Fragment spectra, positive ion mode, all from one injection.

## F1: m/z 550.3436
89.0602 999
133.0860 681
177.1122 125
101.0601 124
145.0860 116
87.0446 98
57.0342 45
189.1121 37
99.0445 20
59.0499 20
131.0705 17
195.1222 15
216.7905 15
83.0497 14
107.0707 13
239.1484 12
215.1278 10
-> [M+NH4]+ of C23H48O13; a weak lead is OCCOCCOCCOCC(COCCOCCO)(COCCOCCO)COCCOCCO or something close to it. tR 3.3 min.
Assigned peaks: 57.0342 C3H5O+; 87.0446 C4H7O2+; 89.0602 C4H9O2+; 101.0601 C5H9O2+; 133.0860 C6H13O3+; 145.0860 C7H13O3+; 177.1122 C8H17O4+

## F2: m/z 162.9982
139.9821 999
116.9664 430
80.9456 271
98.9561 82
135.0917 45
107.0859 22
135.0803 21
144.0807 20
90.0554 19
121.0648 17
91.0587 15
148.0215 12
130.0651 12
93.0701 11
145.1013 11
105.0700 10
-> Likely inorganic or metal-containing ion. tR 3.2 min.

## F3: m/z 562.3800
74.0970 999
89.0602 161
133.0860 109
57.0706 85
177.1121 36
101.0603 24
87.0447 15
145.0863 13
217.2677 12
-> By mass alone: 133.0860 C6H13O3+, 89.0602 C4H9O2+, 74.0970 C4H12N+, 57.0706 C4H9+. Possible markers: 89.0602 (polyethylene glycol unit). Formula: undetermined. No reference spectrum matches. tR 3.2 min.

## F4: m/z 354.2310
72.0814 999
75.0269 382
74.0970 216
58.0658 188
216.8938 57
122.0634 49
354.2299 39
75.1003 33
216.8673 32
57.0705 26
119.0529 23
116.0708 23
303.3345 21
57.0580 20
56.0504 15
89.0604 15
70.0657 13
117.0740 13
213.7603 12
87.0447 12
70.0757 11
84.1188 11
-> By mass alone: 74.0970 C4H12N+, 72.0814 C4H10N+, 58.0658 C3H8N+. Ranked ion formulas (unconfirmed): C16H36NO5S+ 0.24. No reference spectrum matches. tR 3.2 min.

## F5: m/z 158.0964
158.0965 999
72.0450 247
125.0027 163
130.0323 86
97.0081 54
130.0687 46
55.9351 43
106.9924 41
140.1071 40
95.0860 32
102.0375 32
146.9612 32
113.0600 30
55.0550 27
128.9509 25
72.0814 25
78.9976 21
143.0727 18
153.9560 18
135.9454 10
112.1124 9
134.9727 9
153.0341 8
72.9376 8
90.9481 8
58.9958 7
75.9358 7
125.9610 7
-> Ion formula probably C11H12N+. The call may need more than this one scan. tR 3.1 min.

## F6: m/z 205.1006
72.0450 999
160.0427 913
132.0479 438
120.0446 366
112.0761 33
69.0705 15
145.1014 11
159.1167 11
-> C8H17N2O2S+; most likely C8H16N2O2S as [M+H]+. No structure assigned. tR 3.3 min.
Assigned peaks: 72.0450 C3H6NO+; 132.0479 C5H10NOS+; 160.0427 C6H10NO2S+

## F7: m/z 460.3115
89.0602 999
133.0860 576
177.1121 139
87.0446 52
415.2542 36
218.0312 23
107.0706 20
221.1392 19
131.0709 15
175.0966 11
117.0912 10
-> Tentatively PEG-10EO, CCOCCOCCOCCOCCOCCOCCOCCOCCOCCO (C20H42O10, [M+NH4]+). Class: Organooxygen compounds. tR 3.1 min.
Structure candidates for C20H42O10 [M+NH4]+, most likely first: PEG-10EO, CCOCCOCCOCCOCCOCCOCCOCCOCCOCCO: 0.54; none of these: 0.46
Assigned peaks: 87.0446 C4H7O2+; 89.0602 C4H9O2+; 133.0860 C6H13O3+; 177.1121 C8H17O4+

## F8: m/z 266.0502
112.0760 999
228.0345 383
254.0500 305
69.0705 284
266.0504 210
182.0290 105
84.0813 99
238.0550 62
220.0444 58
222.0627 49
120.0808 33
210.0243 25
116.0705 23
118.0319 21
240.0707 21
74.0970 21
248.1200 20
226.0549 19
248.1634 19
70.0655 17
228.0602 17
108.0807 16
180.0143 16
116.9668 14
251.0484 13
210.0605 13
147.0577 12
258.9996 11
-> By mass alone: 112.0760 C6H10NO+, 69.0705 C5H9+. Formula: undetermined. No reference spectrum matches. tR 3.1 min.

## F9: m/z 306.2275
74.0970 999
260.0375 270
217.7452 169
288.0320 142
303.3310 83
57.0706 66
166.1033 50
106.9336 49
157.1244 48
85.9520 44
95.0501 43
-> By mass alone: 74.0970 C4H12N+. Ranked ion formulas (unconfirmed): C15H32NO5+ 0.16. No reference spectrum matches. tR 3.2 min.

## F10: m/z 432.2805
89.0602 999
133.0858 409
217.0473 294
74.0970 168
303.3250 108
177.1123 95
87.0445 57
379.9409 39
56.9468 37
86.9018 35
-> [M+NH4]+ of C18H38O10, probably Nonaethylene glycol, OCCOCCOCCOCCOCCOCCOCCOCCOCCO. Class: Organooxygen compounds. tR 3.3 min.
Structure candidates for C18H38O10 [M+NH4]+, most likely first: Nonaethylene glycol, OCCOCCOCCOCCOCCOCCOCCOCCOCCO: 0.83; none of these: 0.17
Assigned peaks: 87.0445 C4H7O2+; 89.0602 C4H9O2+ (*CCOCCO); 133.0858 C6H13O3+ (*CCOCCOCCO); 177.1123 C8H17O4+ (*CCOCCOCCOCCO)

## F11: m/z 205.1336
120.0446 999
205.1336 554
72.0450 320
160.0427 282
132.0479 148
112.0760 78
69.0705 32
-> C12H17N2O+; most likely C12H16N2O as [M+H]+. No structure assigned. tR 3.3 min.
Structure candidates for C12H16N2O [M+H]+, most likely first: (4-aminophenyl)-piperidin-1-ylmethanone, Nc1ccc(C(=O)N2CCCCC2)cc1: 0.38; none of these: 0.62
Assigned peaks: 72.0450 C3H6NO+; 112.0760 C6H10NO+; 120.0446 C7H6NO+; 205.1336 precursor

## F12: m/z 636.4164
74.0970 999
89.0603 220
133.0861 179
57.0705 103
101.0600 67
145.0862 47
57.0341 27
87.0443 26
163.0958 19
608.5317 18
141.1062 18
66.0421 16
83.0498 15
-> Ion formula probably C28H62NO14+. The call may need more than this one scan. tR 3.1 min.
Assigned peaks: 57.0705 C4H9+; 89.0603 C4H9O2+; 101.0600 C5H9O2+; 133.0861 C6H13O3+; 145.0862 C7H13O3+

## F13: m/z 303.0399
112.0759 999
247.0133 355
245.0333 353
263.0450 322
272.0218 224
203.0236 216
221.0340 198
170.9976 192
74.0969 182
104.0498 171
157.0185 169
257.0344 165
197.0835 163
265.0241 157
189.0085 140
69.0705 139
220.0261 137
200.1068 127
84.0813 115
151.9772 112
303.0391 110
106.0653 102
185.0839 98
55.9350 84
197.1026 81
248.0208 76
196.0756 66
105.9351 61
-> Mass differences fit CH2O2 to 257.0344, C5H8O4 to 170.9976. By mass alone: 112.0759 C6H10NO+, 106.0653 C7H8N+, 104.0498 C7H6N+, 84.0813 C5H10N+, 74.0969 C4H12N+, 69.0705 C5H9+. Formula: undetermined. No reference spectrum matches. tR 3.1 min.

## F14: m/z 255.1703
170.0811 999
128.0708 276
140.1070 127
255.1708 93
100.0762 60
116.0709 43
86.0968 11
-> Ion formula probably C13H23N2O3+. tR 3.3 min.
Assigned peaks: 100.0762 C5H10NO+; 116.0709 C5H10NO2+; 128.0708 C6H10NO2+; 140.1070 C8H14NO+; 170.0811 C8H12NO3+; 255.1708 precursor

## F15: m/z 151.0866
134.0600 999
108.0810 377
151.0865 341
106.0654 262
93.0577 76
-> Tentatively 1-methyl-1-phenylurea, CN(C(N)=O)c1ccccc1 (C8H10N2O, [M+H]+). Class: Benzene and substituted derivatives. tR 3.2 min.
Structure candidates for C8H10N2O [M+H]+, most likely first: 1-methyl-1-phenylurea, CN(C(N)=O)c1ccccc1: 0.54; none of these: 0.46
Assigned peaks: 106.0654 C7H8N+; 108.0810 C7H10N+; 134.0600 C8H8NO+; 151.0865 precursor

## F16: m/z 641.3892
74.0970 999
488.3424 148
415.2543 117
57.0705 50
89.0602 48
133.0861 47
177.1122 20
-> By mass alone: 74.0970 C4H12N+, 57.0705 C4H9+. Formula: undetermined. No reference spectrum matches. tR 3.2 min.

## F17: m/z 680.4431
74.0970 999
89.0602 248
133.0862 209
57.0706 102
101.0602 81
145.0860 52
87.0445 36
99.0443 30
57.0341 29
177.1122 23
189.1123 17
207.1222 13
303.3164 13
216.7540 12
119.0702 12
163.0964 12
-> By mass alone: 145.0860 C7H13O3+, 133.0862 C6H13O3+, 101.0602 C5H9O2+, 89.0602 C4H9O2+, 74.0970 C4H12N+. Possible markers: 133.0862 (polyethylene glycol unit), 89.0602 (polyethylene glycol unit). Formula: undetermined. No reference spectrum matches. tR 3.3 min.

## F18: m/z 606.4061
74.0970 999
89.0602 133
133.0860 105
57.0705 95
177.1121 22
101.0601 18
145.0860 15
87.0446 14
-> By mass alone: 133.0860 C6H13O3+, 89.0602 C4H9O2+, 74.0970 C4H12N+, 57.0705 C4H9+. Formula: undetermined. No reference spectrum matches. tR 3.3 min.

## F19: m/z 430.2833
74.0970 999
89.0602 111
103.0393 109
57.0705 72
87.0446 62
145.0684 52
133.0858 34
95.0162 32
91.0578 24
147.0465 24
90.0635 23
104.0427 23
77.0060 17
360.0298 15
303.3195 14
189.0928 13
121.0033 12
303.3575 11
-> By mass alone: 103.0393 C4H7O3+, 89.0602 C4H9O2+, 87.0446 C4H7O2+, 74.0970 C4H12N+, 57.0705 C4H9+. Formula: undetermined. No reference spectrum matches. tR 3.2 min.

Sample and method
MS platform: Q Exactive HF
Preparation in this study: Culture supernatant extracted by solid phase extraction (PPL); untargeted LC-MS/MS on Q Exactive HF.
This injection: material: culture supernatant; extract: solid phase extraction (PPL)
Data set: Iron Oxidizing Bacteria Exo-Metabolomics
Tags: Non-targeted Metabolomics, Iron Oxidizing Bacteria, Exo-Metabolome
